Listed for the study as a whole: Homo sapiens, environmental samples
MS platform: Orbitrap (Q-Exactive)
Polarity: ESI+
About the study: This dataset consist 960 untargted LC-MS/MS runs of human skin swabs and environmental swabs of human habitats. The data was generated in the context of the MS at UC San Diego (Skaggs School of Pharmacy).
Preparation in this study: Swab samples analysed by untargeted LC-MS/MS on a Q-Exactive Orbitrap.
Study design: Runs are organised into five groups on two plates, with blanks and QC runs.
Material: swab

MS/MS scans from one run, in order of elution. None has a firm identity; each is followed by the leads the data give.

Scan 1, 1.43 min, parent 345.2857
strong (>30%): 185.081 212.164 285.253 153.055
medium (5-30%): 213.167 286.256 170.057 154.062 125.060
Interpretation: Candidate ion formulas, none certain: C17H37N4O3+ (score 0.21, explains 80%).

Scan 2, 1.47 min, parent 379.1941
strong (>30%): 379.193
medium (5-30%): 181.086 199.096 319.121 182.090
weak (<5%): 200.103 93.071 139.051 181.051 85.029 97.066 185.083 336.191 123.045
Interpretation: Best ion formula, uncertain: C16H28N4NaO5+. This ion alone may not settle the call. (p = 0.68).
Peak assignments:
m/z 85.029 C4H5O2+
m/z 93.071 C7H9+
m/z 139.051 C6H7N2O2+
m/z 181.086 C10H13O3+
m/z 185.083 C10H9N4+
m/z 200.103 C8H14N3O3+
m/z 336.191 C15H27N3NaO4+ loss of HNCO
m/z 379.193 precursor

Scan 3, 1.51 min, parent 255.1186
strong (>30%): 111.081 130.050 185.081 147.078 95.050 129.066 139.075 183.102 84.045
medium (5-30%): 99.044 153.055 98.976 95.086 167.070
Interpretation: Best ion formula, uncertain: C11H20NaO5+. This ion alone may not settle the call.
